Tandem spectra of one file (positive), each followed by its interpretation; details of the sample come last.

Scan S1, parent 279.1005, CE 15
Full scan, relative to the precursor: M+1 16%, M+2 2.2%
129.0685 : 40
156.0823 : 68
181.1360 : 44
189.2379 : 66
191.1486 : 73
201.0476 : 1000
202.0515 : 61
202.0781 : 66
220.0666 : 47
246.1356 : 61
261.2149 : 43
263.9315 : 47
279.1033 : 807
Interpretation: Formula candidates: C10H19N2O5S+ (score 0.09, explains 64%). Elutes at 801 s.

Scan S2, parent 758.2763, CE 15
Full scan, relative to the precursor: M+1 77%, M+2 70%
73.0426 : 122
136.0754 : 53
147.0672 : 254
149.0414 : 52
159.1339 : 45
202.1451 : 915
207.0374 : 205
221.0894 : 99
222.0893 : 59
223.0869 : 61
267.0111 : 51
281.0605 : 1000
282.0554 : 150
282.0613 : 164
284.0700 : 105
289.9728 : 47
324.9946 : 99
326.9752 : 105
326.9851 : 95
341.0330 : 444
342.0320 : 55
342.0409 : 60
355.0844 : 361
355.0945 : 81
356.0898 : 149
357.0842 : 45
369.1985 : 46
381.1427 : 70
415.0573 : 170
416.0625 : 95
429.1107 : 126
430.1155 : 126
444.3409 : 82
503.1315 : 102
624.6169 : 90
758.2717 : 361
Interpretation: Formula candidates: C41H44NO13+ (score 0.09, explains 96%). Elutes at 833 s.

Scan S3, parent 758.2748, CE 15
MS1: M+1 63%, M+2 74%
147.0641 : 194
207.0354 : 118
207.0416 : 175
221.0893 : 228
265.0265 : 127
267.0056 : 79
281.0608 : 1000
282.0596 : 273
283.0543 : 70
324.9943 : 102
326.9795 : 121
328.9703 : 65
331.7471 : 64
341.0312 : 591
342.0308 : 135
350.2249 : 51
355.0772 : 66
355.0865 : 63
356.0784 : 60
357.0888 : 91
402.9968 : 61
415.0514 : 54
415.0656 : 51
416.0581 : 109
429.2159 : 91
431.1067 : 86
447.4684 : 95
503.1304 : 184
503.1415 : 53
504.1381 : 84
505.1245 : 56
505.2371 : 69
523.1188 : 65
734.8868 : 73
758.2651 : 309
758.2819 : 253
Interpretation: Formula candidates: C30H48NO21+ (score 0.13, explains 93%). Elutes at 794 s.

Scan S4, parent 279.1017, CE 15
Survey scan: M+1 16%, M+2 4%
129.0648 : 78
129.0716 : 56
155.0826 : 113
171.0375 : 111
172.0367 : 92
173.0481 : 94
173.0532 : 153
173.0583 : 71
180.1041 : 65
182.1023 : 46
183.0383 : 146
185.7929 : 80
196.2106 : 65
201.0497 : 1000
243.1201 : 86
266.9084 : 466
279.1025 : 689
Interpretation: By mass alone: 173.0532 C6H9N2O4+, 171.0375 C6H7N2O4+. Elutes at 817 s.

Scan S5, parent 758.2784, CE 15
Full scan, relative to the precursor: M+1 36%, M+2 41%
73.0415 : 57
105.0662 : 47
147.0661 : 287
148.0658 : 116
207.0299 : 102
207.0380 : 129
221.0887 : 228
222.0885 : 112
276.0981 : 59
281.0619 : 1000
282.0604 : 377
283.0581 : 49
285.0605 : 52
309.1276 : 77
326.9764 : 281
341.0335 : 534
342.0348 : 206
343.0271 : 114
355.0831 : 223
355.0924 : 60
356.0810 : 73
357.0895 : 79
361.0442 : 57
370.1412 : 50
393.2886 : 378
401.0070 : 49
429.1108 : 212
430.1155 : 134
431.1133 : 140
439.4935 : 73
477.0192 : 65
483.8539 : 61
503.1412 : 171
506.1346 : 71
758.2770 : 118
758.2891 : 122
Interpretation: Formula candidates: C34H49NO16P+ (score 0.34, explains 100%); C41H44NO13+ (score 0.13, explains 96%). Elutes at 765 s.

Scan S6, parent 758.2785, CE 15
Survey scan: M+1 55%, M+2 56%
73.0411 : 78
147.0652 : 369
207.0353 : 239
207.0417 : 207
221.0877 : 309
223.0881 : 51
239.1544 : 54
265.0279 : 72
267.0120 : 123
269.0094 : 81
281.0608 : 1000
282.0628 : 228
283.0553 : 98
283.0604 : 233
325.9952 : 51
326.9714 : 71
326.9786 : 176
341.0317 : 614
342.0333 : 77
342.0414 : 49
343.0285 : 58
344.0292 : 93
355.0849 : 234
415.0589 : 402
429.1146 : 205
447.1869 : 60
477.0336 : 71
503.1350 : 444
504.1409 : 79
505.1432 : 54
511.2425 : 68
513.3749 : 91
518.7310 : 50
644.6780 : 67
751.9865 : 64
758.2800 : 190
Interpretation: By mass alone: 73.0411 C2H5N2O+. Formula candidates: C41H44NO13+ (score 0.28, explains 94%). Elutes at 842 s.

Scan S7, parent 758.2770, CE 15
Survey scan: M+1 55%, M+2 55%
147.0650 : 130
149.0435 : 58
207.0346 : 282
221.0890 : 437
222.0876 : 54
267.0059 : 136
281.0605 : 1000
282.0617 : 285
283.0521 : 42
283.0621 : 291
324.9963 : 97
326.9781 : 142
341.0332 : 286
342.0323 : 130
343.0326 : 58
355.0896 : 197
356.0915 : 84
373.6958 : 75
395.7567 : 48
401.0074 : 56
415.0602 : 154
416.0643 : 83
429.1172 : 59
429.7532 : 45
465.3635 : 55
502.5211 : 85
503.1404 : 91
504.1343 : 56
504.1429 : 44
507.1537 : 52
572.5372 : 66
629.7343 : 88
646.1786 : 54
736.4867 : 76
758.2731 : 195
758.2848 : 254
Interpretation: Formula candidates: C41H44NO13+ (score 0.11, explains 87%). Elutes at 853 s.

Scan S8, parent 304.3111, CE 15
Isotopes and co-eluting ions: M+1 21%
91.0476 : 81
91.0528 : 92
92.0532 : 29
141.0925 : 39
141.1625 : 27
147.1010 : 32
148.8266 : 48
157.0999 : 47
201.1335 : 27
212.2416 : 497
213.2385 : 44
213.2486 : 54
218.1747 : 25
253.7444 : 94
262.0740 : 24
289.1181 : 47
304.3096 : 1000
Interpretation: Neutral losses: C3H9NO2 to 213.2486. Elutes at 823 s.

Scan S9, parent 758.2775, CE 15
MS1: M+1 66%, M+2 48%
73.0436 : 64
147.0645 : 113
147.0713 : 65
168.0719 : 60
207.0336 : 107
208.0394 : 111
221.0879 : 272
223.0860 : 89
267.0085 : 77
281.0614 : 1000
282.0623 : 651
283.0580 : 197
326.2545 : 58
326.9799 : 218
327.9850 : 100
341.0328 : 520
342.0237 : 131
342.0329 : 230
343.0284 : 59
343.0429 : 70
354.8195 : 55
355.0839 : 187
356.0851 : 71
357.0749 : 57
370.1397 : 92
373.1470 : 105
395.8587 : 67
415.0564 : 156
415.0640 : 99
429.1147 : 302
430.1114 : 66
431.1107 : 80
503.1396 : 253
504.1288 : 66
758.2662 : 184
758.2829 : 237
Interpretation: Formula candidates: C34H49NO16P+ (score 0.33, explains 100%). Elutes at 780 s.

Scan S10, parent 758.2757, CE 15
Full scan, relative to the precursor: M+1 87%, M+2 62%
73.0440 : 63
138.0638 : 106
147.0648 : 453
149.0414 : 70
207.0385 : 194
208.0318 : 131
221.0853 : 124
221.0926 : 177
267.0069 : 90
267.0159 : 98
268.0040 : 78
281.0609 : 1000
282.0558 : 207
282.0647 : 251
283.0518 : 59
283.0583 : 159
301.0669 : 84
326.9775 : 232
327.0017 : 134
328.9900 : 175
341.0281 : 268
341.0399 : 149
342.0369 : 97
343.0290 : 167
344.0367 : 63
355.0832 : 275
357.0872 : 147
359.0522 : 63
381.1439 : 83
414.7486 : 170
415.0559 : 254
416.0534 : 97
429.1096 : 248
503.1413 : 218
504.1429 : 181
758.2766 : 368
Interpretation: Unknown. Elutes at 785 s.

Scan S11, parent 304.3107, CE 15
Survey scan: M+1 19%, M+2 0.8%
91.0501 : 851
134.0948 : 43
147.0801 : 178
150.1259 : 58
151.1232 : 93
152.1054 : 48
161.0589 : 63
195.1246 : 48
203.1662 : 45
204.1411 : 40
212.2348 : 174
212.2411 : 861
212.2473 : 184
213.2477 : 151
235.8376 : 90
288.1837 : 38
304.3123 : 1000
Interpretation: Neutral losses: C3H9NO2 to 213.2477. Elutes at 833 s.

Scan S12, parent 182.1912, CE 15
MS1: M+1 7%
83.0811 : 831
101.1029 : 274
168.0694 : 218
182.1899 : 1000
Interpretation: Ion formula probably C12H24N+. Much of the strong signal is not assigned to this ion. Elutes at 818 s.

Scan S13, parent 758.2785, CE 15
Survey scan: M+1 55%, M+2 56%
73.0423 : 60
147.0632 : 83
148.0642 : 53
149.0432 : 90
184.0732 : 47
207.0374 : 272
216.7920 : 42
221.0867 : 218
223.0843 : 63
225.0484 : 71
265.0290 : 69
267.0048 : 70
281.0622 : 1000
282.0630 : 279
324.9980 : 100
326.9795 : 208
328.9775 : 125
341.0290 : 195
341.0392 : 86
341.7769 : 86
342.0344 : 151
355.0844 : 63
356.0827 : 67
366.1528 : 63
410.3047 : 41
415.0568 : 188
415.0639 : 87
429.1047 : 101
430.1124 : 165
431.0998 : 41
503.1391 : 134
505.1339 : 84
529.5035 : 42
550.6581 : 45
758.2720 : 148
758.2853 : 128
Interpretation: Formula candidates: C41H44NO13+ (score 0.10, explains 96%). Elutes at 842 s.

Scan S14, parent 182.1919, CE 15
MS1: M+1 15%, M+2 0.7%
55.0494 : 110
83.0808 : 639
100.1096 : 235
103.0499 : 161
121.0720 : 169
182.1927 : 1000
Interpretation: Ion formula probably C12H24N+. Elutes at 816 s.

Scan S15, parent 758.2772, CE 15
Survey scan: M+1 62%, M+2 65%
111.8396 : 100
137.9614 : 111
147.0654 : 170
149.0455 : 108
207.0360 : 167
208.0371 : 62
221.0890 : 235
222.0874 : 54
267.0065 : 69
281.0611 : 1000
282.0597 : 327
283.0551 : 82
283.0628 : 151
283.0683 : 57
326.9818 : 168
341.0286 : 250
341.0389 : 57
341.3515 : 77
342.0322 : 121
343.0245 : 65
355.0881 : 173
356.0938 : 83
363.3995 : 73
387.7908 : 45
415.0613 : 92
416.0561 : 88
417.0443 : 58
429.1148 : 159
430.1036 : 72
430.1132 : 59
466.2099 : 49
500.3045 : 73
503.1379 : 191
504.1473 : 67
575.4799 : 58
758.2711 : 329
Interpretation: Formula candidates: C41H44NO13+ (score 0.20, explains 89%). Elutes at 851 s.

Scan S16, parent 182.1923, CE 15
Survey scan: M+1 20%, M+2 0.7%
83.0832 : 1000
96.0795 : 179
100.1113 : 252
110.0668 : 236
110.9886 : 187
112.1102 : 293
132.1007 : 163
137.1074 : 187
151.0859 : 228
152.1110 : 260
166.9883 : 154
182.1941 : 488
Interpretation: No annotation. Elutes at 849 s.

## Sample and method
Mass spectrometer: Waters SYNAPT G2-S
